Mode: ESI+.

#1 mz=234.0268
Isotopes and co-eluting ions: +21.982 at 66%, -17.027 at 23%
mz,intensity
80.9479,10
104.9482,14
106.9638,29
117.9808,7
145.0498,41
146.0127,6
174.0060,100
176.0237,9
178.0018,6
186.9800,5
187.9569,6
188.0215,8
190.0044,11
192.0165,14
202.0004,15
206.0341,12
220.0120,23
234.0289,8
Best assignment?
Losses from the precursor: CH4O to 202.0004, C2H2O to 192.0165, C2H4O2 to 174.0060. Low-mass fragments fit 145.0498 C6H9O4+. Ranked ion formulas (unconfirmed): C6H9N3O5P+ (score 0.10, explains 55%). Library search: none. tR 19.3 min. CE 32.

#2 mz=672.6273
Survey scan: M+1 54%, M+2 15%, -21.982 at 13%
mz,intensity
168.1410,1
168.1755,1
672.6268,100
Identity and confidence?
Composition C42H83NNaO3+; not identified further. This ion alone may not settle the call. tR 19.4 min. CE 32.

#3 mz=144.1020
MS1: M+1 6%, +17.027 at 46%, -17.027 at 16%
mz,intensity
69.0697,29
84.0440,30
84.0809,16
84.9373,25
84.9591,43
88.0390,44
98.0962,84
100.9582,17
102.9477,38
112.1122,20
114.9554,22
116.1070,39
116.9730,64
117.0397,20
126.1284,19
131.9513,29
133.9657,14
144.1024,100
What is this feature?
Composition C7H14NO2+; not identified further. tR 19.4 min. CE 32.

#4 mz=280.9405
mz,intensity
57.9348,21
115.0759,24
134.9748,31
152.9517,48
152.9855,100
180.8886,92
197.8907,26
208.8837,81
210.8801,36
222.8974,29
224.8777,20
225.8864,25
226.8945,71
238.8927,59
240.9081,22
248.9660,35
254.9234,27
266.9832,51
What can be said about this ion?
Reads as inorganic or metal-containing ion. Estimated probability 0.80. The spectrum may be mixed. tR 19.4 min. CE 32.

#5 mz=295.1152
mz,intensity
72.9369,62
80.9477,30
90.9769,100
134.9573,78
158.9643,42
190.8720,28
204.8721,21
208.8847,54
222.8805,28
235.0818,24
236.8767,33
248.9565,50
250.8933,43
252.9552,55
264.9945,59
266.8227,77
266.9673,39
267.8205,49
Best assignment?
Reads as inorganic or metal-containing ion. This scan alone may not settle the call. Estimated probability 0.78. The spectrum may be mixed. tR 19.4 min. CE 32.

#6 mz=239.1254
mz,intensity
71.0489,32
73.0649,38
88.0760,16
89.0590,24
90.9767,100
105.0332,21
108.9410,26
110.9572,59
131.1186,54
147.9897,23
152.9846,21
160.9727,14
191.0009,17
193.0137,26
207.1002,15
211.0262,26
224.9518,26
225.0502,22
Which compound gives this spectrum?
Low-mass fragments fit 131.1186 C6H15N2O+, 88.0760 C4H10NO+, 73.0649 C4H9O+, 71.0489 C4H7O+. No formula scored well. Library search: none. The spectrum may be mixed. tR 19.4 min. CE 32.

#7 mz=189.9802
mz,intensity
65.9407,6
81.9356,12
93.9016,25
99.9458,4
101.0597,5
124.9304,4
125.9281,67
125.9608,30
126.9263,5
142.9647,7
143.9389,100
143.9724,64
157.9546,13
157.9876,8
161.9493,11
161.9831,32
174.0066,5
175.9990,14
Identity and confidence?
Reads as inorganic or metal-containing ion. Estimated probability 0.80. The spectrum may be mixed. tR 19.4 min. CE 32.

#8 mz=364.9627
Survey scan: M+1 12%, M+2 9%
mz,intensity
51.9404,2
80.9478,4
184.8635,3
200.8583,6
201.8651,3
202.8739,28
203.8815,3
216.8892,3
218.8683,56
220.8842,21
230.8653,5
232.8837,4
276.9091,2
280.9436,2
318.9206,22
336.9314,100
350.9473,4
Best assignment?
Reads as inorganic or metal-containing ion. Estimated probability 0.80. tR 19.4 min. CE 32.

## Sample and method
Organism: Homo sapiens
MS platform: Thermo Q Exactive HF-X Orbitrap
Sample metadata: clinical group: low semen quality; birth outcome: Not-live birth; material: seminal plasma; seminal quality: LSQ; chromatography: Reversed phase; Acquity UPLC HSS T3 C18 (100 x 2.1mm, 1.8um)
Study: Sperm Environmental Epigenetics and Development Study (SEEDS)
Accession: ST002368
